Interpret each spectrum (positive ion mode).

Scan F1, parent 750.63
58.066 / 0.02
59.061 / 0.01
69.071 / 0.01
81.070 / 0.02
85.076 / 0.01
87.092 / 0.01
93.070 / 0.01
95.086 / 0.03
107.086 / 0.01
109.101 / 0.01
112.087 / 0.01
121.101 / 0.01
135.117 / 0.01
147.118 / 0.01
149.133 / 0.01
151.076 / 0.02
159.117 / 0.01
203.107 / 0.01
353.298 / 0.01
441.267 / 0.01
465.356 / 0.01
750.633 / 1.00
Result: By mass alone: 109.101 C8H13+, 107.086 C8H11+, 95.086 C7H11+, 93.070 C7H9+, 87.092 C4H11N2+, 85.076 C4H9N2+, 81.070 C6H9+, 69.071 C5H9+, 59.061 C2H7N2+, 58.066 C3H8N+. It comes off at 9.5 min.

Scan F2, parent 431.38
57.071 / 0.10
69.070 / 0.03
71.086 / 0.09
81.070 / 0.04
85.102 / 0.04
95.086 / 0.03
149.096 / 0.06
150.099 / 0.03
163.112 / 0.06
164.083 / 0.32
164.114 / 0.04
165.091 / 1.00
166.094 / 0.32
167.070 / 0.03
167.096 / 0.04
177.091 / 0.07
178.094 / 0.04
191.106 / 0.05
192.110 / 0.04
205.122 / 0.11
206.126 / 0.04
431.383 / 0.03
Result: By mass alone: 71.086 C5H11+, 57.071 C4H9+. It comes off at 9.6 min.

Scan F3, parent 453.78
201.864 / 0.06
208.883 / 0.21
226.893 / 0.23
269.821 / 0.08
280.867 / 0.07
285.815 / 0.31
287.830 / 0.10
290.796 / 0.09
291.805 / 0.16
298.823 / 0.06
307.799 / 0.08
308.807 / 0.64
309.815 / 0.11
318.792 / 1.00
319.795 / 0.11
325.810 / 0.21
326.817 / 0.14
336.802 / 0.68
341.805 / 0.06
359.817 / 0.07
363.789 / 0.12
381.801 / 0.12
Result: Likely inorganic or metal-containing ion. It comes off at 9.6 min.

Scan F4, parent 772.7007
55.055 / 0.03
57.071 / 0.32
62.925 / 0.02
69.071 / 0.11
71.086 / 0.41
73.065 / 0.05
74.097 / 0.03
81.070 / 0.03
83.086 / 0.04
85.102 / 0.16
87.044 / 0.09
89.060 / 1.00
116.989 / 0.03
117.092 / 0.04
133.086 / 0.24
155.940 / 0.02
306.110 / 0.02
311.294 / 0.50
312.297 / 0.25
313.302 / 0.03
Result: By mass alone: 89.060 C4H9O2+, 87.044 C4H7O2+, 85.102 C6H13+, 71.086 C5H11+, 69.071 C5H9+, 57.071 C4H9+. Often a marker: 89.060 (polyethylene glycol unit); isomers are possible. It comes off at 9.6 min.

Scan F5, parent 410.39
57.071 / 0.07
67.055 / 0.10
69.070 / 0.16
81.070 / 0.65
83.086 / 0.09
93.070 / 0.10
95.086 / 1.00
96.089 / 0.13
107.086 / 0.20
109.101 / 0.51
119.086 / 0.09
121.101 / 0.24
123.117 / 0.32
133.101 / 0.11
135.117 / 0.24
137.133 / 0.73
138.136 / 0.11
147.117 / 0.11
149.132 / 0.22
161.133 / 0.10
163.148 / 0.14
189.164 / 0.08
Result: By mass alone: 137.133 C10H17+, 119.086 C9H11+, 109.101 C8H13+, 107.086 C8H11+, 95.086 C7H11+, 93.070 C7H9+, 83.086 C6H11+, 81.070 C6H9+, 69.070 C5H9+, 67.055 C5H7+, 57.071 C4H9+. It comes off at 9.6 min.

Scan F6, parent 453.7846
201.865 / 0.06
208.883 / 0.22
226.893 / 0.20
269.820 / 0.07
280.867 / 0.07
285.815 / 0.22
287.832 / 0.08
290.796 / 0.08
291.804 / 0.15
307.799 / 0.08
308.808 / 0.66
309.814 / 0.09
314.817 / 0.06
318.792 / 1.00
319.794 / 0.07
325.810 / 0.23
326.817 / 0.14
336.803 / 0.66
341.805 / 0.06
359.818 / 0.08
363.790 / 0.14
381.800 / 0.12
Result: Likely inorganic or metal-containing ion. It comes off at 9.6 min.

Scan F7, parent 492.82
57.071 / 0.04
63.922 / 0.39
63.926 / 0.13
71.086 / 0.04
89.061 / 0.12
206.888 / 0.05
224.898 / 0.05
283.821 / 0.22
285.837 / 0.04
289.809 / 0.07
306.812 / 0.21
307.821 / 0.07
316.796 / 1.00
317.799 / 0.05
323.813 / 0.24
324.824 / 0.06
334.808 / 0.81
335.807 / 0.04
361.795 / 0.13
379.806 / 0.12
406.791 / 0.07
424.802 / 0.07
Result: Likely inorganic or metal-containing ion. It comes off at 9.7 min.

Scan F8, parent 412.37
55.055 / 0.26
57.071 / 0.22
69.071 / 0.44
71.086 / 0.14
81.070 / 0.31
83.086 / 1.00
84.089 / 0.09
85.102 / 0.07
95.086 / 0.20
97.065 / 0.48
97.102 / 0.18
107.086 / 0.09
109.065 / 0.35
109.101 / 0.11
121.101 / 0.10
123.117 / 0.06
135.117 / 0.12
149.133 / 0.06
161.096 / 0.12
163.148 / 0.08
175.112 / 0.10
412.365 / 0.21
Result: By mass alone: 109.101 C8H13+, 109.065 C7H9O+, 107.086 C8H11+, 97.102 C7H13+, 97.065 C6H9O+, 95.086 C7H11+, 85.102 C6H13+, 83.086 C6H11+, 81.070 C6H9+, 71.086 C5H11+, 69.071 C5H9+, 57.071 C4H9+, 55.055 C4H7+. It comes off at 9.7 min.

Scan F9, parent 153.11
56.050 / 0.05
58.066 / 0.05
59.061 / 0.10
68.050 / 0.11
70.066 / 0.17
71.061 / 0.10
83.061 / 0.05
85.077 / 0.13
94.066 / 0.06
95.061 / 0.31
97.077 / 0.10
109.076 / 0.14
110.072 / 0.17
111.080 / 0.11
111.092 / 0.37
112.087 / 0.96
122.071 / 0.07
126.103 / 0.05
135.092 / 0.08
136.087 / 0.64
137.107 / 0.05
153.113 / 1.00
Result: By mass alone: 85.077 C4H9N2+, 71.061 C3H7N2+, 70.066 C4H8N+, 59.061 C2H7N2+, 58.066 C3H8N+, 56.050 C3H6N+. Often a marker: 70.066 (proline immonium); isomers are possible. It comes off at 9.7 min.

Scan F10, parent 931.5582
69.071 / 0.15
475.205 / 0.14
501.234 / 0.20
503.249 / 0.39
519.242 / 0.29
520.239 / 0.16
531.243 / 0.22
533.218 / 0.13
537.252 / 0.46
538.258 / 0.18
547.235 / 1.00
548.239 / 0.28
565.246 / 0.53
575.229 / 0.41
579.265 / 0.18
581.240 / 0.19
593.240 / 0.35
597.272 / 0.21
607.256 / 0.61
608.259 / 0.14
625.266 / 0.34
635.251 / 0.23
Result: By mass alone: 69.071 C5H9+. It comes off at 9.8 min.

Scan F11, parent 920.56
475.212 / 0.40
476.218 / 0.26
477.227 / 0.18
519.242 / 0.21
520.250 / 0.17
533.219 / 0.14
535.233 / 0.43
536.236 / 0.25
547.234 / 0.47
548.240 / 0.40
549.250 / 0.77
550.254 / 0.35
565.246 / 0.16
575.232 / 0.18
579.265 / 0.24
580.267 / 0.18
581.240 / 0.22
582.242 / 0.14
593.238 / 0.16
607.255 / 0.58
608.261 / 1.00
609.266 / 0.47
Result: C55H75N4O8+; most likely C55H74N4O8 as [M+H]+. No structure assigned. The selected precursor is its M+1 isotope peak. It comes off at 9.8 min.

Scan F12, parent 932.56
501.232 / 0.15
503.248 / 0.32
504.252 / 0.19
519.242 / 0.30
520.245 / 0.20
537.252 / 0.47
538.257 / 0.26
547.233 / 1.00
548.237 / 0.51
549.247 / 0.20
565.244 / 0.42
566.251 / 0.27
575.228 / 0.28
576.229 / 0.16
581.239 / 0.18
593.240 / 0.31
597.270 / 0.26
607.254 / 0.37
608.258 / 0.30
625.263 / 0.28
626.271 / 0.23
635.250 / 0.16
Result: Unassigned. It comes off at 9.8 min.

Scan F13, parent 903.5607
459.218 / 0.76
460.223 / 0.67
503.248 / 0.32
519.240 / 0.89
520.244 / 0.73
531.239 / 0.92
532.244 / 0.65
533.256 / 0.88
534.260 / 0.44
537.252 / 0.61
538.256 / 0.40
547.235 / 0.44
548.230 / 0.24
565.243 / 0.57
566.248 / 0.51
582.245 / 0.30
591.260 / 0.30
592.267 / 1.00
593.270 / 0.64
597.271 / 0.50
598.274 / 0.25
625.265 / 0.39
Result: Not annotated. It comes off at 9.8 min.

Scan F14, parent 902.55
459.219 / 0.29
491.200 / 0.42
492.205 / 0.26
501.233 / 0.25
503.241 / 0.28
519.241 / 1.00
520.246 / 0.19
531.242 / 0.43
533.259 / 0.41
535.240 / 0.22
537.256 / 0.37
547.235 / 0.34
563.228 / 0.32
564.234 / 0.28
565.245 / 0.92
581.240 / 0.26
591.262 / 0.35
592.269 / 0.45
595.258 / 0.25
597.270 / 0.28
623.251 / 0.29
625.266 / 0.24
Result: Best ion formula, uncertain: C55H73N4O7+. The selected precursor is its M+1 isotope peak. It comes off at 9.8 min.

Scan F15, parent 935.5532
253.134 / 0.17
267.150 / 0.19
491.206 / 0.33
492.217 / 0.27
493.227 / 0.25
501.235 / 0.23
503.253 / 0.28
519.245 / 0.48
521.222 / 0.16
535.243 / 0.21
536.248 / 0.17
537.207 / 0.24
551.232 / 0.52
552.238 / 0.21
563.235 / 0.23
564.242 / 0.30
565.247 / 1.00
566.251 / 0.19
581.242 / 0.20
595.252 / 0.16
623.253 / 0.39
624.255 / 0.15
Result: Unknown. It comes off at 9.8 min.

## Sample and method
Organism: Euphorbiaceae
MS platform: Q-Exactive Plus
Preparation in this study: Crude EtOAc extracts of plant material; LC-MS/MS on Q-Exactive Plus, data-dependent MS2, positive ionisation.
Material: plant crude extract
Method: Q-Exactive Plus, ddMS2, positive mode
Setting: New Caledonia
Extract: ethyl acetate
Title: New Caledonian Euphorbiaceae part2
